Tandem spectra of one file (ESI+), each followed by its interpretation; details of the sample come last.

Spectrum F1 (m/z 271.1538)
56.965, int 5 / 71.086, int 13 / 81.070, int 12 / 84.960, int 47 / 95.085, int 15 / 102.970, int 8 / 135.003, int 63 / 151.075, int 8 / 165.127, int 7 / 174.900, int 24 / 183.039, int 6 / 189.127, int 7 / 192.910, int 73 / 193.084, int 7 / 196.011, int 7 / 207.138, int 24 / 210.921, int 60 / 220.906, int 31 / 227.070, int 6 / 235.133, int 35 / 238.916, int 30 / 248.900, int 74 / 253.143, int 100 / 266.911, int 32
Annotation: Likely formula C14H22O5 ([M+H]+, ion C14H23O5+). Some main peaks are unassigned, so the spectrum may be mixed. It comes off at 215 s.

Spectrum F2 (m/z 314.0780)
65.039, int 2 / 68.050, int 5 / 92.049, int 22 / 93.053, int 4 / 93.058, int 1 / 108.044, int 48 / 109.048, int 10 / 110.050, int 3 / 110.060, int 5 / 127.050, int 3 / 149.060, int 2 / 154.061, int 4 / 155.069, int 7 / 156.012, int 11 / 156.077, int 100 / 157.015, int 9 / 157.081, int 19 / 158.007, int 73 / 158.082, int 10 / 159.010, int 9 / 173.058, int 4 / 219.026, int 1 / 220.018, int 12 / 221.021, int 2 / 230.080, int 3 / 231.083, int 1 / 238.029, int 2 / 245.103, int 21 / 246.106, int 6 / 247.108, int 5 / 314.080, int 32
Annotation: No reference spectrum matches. No formula scored well. By mass alone: 158.082 C7H12NO3+, 156.077 C6H10N3O2+, 110.060 C6H8NO+, 108.044 C6H6NO+, 92.049 C6H6N+, 68.050 C4H6N+. It comes off at 217 s.

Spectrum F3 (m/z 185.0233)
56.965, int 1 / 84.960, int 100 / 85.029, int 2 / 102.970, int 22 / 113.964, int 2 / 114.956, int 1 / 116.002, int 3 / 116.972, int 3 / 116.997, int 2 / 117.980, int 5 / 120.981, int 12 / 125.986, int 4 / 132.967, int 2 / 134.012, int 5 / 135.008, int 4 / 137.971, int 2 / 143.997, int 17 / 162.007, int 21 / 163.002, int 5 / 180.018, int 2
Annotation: Likely calcium adduct ion: CaC5H9N2O3+. Estimated probability 0.93. It comes off at 219 s.

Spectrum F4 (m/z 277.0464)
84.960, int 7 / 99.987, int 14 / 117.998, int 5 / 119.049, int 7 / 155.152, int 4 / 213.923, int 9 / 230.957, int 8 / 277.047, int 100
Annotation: Likely inorganic or metal-containing ion. Estimated probability 0.80. It comes off at 219 s.

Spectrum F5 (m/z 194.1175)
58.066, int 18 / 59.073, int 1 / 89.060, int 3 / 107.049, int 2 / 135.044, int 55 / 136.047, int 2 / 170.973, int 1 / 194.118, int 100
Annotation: [M]+ of C11H16NO2; best candidate, uncertain: (4-carboxyphenyl)methyl-trimethylazanium, C[N+](C)(C)Cc1ccc(C(=O)O)cc1. Estimated probability 0.58. It comes off at 220 s.
Peaks:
194.118 C11H16NO2+ (precursor)
135.044 C8H7O2+ loss of C3H9N
58.066 C3H8N+
Chance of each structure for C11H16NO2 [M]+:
(4-carboxyphenyl)methyl-trimethylazanium, C[N+](C)(C)Cc1ccc(C(=O)O)cc1: 0.58
(3-carboxyphenyl)methyl-trimethylazanium, C[N+](C)(C)Cc1cccc(C(=O)O)c1: 0.06
not listed: 0.36

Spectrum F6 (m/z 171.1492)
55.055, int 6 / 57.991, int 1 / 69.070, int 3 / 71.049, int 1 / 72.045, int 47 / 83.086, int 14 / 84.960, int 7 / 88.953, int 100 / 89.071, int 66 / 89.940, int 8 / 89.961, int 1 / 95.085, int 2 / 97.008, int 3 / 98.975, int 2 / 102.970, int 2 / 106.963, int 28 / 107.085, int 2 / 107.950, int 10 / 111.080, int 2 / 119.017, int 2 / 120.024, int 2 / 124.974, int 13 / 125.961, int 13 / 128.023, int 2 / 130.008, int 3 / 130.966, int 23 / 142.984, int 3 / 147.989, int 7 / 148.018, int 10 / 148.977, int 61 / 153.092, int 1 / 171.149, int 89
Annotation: Likely formula C9H18N2O ([M+H]+, ion C9H19N2O+). Some main peaks are unassigned, so the spectrum may be mixed. It comes off at 221 s.

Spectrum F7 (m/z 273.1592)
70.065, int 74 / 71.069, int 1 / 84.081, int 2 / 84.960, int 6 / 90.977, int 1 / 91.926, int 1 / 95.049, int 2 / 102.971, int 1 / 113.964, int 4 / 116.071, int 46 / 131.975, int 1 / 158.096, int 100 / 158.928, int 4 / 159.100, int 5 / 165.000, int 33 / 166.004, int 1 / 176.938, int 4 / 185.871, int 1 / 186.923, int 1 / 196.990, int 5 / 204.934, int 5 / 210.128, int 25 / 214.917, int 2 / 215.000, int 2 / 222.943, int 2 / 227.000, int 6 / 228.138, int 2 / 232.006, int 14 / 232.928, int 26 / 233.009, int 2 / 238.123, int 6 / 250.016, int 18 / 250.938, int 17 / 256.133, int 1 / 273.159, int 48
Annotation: Best ion formula, uncertain: C16H21N2O2+. Estimated probability 0.64. It comes off at 221 s.
Peaks:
273.159 C16H21N2O2+ (precursor)
238.123 C16H16NO+ loss of H2O + NH3
210.128 C15H16N+ loss of CH5NO2
158.096 C11H12N+
116.071 C5H10NO2+
70.065 C4H8N+

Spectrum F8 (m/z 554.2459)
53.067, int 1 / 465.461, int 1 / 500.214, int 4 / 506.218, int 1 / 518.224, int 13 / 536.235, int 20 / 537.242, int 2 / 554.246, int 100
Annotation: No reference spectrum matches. Tentative formulas, best first: C23H40NO14+ 0.62. The first would be C23H39NO14 as [M+H]+. Assuming C23H40NO14+: fragments: 536.235 C23H38NO13+, 518.224 C23H36NO12+, 500.214 C23H34NO11+. Mass differences fit H2O to 536.235, 2 H2O to 518.224, 3 H2O to 500.214. It comes off at 222 s.
